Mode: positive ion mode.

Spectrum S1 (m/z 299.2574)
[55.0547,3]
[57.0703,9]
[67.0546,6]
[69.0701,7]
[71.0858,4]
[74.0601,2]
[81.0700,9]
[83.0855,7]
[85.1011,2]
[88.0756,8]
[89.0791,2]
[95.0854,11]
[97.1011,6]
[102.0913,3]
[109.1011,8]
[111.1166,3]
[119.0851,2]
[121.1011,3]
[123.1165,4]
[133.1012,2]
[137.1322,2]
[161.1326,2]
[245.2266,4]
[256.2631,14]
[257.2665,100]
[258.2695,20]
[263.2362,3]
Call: The ion is C18H35O3+. Some main peaks are unassigned, so the spectrum may be mixed. Elutes at 7.5 min.

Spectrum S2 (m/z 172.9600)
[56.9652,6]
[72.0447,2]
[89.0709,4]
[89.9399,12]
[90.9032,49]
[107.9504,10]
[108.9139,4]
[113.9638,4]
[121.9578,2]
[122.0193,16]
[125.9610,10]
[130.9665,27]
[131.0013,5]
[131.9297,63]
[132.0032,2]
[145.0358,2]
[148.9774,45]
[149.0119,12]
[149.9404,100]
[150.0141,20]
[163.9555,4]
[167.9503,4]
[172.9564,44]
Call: Reads as inorganic or metal-containing ion. (p = 0.80). Elutes at 7.4 min.

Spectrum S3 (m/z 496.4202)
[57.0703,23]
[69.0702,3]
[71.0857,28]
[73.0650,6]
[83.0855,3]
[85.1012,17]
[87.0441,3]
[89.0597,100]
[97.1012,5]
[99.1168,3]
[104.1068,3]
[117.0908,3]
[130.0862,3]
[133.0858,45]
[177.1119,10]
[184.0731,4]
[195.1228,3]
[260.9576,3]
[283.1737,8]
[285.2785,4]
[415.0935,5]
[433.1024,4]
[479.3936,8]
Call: [M+NH4]+ of C26H54O7; a weak lead is 3,6,9,12,15,18-Hexaoxadotriacontan-1-ol, CCCCCCCCCCCCCCOCCOCCOCCOCCOCCOCCO or something close to it. Likely class: Organooxygen compounds. (p = 0.58). Elutes at 7.5 min.
Structure candidates for C26H54O7 [M+NH4]+, most likely first: 58% 3,6,9,12,15,18-Hexaoxadotriacontan-1-ol, CCCCCCCCCCCCCCOCCOCCOCCOCCOCCOCCO | 42% not listed
Peak assignments: 57.0703 C4H9+ | 71.0857 C5H11+ | 73.0650 C4H9O+ | 85.1012 C6H13+ | 97.1012 C7H13+ | 479.3936 C26H55O7+ loss of NH3

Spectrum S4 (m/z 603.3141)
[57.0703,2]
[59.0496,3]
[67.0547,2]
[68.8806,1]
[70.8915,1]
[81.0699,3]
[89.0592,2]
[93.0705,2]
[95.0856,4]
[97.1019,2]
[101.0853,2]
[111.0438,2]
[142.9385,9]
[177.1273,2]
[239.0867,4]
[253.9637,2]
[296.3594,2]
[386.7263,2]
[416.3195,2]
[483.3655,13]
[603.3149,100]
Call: Small ions: 111.0438 C6H7O2+, 95.0856 C7H11+, 93.0705 C7H9+, 89.0592 C4H9O2+, 81.0699 C6H9+, 67.0547 C5H7+, 59.0496 C3H7O+, 57.0703 C4H9+. Elutes at 7.5 min.

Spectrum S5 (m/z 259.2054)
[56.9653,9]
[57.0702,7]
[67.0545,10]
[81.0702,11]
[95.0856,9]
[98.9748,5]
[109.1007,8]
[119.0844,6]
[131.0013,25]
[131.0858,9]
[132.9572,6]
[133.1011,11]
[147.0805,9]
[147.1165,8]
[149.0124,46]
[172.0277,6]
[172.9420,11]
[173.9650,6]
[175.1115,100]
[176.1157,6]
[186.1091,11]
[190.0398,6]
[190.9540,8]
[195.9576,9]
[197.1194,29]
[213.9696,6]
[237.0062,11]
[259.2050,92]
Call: Likely Tonalide, CC(=O)c1cc2c(cc1C)C(C)(C)C(C)CC2(C)C (C18H26O, [M+H]+). Elutes at 7.5 min.

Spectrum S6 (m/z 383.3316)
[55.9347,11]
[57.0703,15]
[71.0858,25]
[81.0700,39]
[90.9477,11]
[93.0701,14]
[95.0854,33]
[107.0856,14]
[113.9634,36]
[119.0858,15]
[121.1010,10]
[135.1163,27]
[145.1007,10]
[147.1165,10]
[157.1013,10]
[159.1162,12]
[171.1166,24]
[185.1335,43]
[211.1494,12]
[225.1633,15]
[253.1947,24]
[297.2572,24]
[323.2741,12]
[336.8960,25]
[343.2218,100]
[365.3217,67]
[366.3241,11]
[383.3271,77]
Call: Losses from the precursor: H2O to 365.3217. Small ions: 171.1166 C13H15+, 159.1162 C12H15+, 157.1013 C12H13+, 147.1165 C11H15+, 145.1007 C11H13+, 135.1163 C10H15+, 121.1010 C9H13+, 119.0858 C9H11+, 107.0856 C8H11+, 95.0854 C7H11+, 93.0701 C7H9+, 81.0700 C6H9+, 71.0858 C5H11+, 57.0703 C4H9+. Elutes at 7.6 min.

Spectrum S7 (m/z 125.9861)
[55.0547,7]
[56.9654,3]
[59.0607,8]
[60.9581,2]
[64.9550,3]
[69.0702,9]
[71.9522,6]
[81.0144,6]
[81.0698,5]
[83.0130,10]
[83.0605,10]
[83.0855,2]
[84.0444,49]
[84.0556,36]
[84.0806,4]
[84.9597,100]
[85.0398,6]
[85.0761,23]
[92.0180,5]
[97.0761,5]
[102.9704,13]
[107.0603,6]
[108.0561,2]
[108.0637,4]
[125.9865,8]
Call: Unassigned. Elutes at 7.4 min.

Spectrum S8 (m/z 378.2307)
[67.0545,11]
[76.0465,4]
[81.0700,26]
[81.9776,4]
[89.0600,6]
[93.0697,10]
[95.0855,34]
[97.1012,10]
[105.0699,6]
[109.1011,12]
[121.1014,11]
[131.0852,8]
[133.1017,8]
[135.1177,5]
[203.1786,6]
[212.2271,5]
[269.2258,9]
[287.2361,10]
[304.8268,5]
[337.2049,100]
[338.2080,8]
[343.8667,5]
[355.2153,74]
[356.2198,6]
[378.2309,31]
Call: Small ions: 133.1017 C10H13+, 131.0852 C10H11+, 121.1014 C9H13+, 109.1011 C8H13+, 105.0699 C8H9+, 97.1012 C7H13+, 95.0855 C7H11+, 93.0697 C7H9+, 89.0600 C4H9O2+, 81.0700 C6H9+, 67.0545 C5H7+. Elutes at 7.4 min.

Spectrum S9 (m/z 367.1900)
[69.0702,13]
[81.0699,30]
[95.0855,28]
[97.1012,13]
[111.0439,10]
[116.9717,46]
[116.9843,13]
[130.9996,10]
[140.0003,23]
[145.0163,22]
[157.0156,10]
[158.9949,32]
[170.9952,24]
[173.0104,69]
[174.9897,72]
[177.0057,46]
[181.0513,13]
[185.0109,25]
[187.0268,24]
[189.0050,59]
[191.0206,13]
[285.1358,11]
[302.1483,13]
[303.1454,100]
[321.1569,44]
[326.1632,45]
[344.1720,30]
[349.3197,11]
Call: Small ions: 111.0439 C6H7O2+, 97.1012 C7H13+, 95.0855 C7H11+, 81.0699 C6H9+, 69.0702 C5H9+. Elutes at 7.6 min.

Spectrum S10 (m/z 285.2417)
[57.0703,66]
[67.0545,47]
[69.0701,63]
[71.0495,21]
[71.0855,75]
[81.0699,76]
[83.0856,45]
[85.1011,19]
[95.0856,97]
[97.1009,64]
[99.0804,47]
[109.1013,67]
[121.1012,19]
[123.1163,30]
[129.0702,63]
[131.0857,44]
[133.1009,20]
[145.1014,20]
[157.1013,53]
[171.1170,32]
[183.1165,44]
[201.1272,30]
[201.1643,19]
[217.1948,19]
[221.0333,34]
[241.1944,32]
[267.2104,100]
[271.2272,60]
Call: Tentative composition C17H33O3+. (p = 0.72). Elutes at 7.5 min.
Peak assignments: 57.0703 C4H9+ | 67.0545 C5H7+ | 69.0701 C5H9+ | 71.0495 C4H7O+ | 71.0855 C5H11+ | 81.0699 C6H9+ | 83.0856 C6H11+ | 85.1011 C6H13+ | 95.0856 C7H11+ loss of C10H22O3 | 97.1009 C7H13+ loss of C10H20O3 | 99.0804 C6H11O+ loss of C11H22O2 | 109.1013 C8H13+ loss of C9H20O3 | 121.1012 C9H13+ loss of C8H20O3 | 123.1163 C9H15+ loss of C8H18O3 | 131.0857 C10H11+ loss of C7H22O3 | 133.1009 C10H13+ loss of C7H20O3 | 145.1014 C11H13+ loss of C6H20O3 | 201.1643 C15H21+ loss of C2H12O3 | 217.1948 C16H25+ loss of CH8O3 | 271.2272 C16H31O3+ loss of CH2

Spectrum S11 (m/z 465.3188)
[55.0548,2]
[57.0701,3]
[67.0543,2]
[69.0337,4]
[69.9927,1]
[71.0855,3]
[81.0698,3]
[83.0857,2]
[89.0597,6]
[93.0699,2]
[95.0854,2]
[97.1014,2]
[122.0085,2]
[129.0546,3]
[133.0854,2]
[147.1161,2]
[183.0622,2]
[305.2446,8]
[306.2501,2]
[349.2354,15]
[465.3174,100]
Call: Tentative composition C25H46NaO6+. A better scan would help confirm this. (p = 0.70). Elutes at 7.5 min.
Peak assignments: 55.0548 C4H7+ | 57.0701 C4H9+ | 67.0543 C5H7+ | 69.0337 C4H5O+ | 71.0855 C5H11+ | 81.0698 C6H9+ | 83.0857 C6H11+ | 93.0699 C7H9+ | 95.0854 C7H11+ | 97.1014 C7H13+ | 129.0546 C6H9O3+ | 147.1161 C11H15+ | 183.0622 C7H12NaO4+ | 305.2446 C18H34NaO2+ loss of C7H12O4 | 349.2354 C19H34NaO4+ loss of C6H12O2 | 465.3174 precursor

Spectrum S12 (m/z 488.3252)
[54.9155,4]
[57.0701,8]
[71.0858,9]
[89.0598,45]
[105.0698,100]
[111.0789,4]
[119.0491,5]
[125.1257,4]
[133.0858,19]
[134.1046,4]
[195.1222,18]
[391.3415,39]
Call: [M+NH4]+ of C22H46O8S; a weak lead is CCCCCCCCCCCCCCOCCOCCOCCOCCOS(=O)(=O)O or something close to it. Likely class: Organic sulfuric acids and derivatives. A better scan would help confirm this. (p = 0.66). Elutes at 7.5 min.
Structure candidates for C22H46O8S [M+NH4]+, most likely first: 66% CCCCCCCCCCCCCCOCCOCCOCCOCCOS(=O)(=O)O | 34% not listed
Peak assignments: 57.0701 C4H9+ | 71.0858 C5H11+ | 89.0598 C4H9O2+ | 105.0698 C8H9+ | 119.0491 C8H7O+ | 133.0858 C6H13O3+ | 195.1222 C8H19O5+ | 391.3415 C22H47O5+ loss of H3NO3S

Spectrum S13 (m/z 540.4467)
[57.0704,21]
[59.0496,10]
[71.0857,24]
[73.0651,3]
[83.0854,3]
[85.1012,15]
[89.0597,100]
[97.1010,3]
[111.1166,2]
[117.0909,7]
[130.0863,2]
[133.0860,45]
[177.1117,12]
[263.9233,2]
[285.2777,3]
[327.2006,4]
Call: [M+NH4]+ of C28H58O8; a weak lead is CCCCCCCCCCCCCCOCCOCCOCCOCCOCCOCCOCCO or something close to it. Likely class: Organooxygen compounds. (p = 0.52). Elutes at 7.6 min.
Structure candidates for C28H58O8 [M+NH4]+, most likely first: 29% CCCCCCCCCCCCCCOCCOCCOCCOCCOCCOCCOCCO | 17% CCCCCCCCCCCCOCC(C)OCC(C)OCCOCCOCCOCCOCCO | 10% CCCCCCCCCCCCCOCC(C)OCCOCCOCCOCCOCCOCCO | 44% not listed
Peak assignments: 57.0704 C4H9+ | 59.0496 C3H7O+ | 71.0857 C5H11+ | 85.1012 C6H13+ | 117.0909 C6H13O2+

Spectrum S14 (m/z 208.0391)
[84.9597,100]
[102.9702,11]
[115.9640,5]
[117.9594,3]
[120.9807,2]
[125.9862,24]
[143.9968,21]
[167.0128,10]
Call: Likely calcium adduct ion: CaC7H10N3O2+. (p = 0.80). Elutes at 7.5 min.

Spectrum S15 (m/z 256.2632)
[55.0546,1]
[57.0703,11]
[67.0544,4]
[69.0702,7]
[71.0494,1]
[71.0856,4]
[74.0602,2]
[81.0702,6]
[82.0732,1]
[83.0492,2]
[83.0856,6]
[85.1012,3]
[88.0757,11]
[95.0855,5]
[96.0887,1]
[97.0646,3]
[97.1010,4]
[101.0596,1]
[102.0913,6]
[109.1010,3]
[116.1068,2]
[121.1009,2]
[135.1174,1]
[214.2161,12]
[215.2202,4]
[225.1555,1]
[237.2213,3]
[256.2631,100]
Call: [M+H]+ of C16H33NO; a weak lead is amylamine-C11:0, CCCCCCCCCCC(=O)NCCCCC or something close to it. Likely class: Fatty Acyls. (p = 0.54). Elutes at 7.5 min.
Peak assignments: 55.0546 C4H7+ | 57.0703 C4H9+ loss of C12H25NO | 67.0544 C5H7+ loss of C11H27NO | 69.0702 C5H9+ loss of C11H25NO | 71.0494 C4H7O+ loss of C12H27N | 71.0856 C5H11+ loss of C11H23NO | 74.0602 C3H8NO+ loss of C13H26 | 81.0702 C6H9+ loss of C10H25NO | 83.0492 C5H7O+ loss of C11H27N | 83.0856 C6H11+ loss of C10H23NO | 85.1012 C6H13+ loss of C10H21NO | 88.0757 C4H10NO+ loss of C12H24 | 95.0855 C7H11+ loss of C9H23NO | 97.0646 C6H9O+ loss of C10H25N | 97.1010 C7H13+ loss of C9H21NO | 102.0913 C5H12NO+ loss of C11H22 | 109.1010 C8H13+ loss of C8H21NO | 116.1068 C6H14NO+ loss of C10H20 | 121.1009 C9H13+ loss of C7H21NO | 135.1174 C10H15+ loss of C6H19NO | 214.2161 C13H28NO+ loss of C3H6 | 256.2631 precursor

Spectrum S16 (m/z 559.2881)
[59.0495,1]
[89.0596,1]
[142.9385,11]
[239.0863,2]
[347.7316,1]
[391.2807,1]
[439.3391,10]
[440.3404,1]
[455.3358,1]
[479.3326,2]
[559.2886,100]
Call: Losses from the precursor: SO3 to 479.3326. Small ions: 89.0596 C4H9O2+, 59.0495 C3H7O+. Elutes at 7.5 min.

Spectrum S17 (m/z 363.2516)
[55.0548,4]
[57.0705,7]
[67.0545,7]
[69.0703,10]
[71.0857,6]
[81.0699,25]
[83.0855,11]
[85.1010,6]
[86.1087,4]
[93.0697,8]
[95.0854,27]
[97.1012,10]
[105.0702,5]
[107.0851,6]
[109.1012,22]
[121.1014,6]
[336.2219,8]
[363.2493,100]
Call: Tentative formulas, best first: C22H35O4+ (score 0.57, explains 95%). Assuming C22H35O4+: fragment formulas: 121.1014 C9H13+, 109.1012 C8H13+, 107.0851 C8H11+, 105.0702 C8H9+, 97.1012 C7H13+, 95.0854 C7H11+, 93.0697 C7H9+, 85.1010 C6H13+, 83.0855 C6H11+, 81.0699 C6H9+, 71.0857 C5H11+, 69.0703 C5H9+, 67.0545 C5H7+, 57.0705 C4H9+, 55.0548 C4H7+. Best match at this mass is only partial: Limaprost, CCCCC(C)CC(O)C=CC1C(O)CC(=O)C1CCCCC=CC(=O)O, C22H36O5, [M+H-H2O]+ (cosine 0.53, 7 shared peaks). Elutes at 7.4 min.

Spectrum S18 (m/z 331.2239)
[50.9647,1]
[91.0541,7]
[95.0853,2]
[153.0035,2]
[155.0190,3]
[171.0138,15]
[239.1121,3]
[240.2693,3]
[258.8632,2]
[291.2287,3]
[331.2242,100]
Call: Tentative composition C19H32NaO3+. This ion alone may not settle the call. Elutes at 7.4 min.

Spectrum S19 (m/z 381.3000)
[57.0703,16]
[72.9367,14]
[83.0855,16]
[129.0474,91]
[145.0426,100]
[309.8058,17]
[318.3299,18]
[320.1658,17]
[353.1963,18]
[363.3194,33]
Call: Small ions: 83.0855 C6H11+, 57.0703 C4H9+. Elutes at 7.4 min.

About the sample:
Species: Mus musculus
Mass spectrometer: Q Exactive
Sample metadata: method: C18 reverse phase, positive mode, Q Exactive; treatment: sleep deprivation; material: serum; extract: methanol-water (4:1); strain: C57BL/6N
Title: ONR Primary - plasma
MassIVE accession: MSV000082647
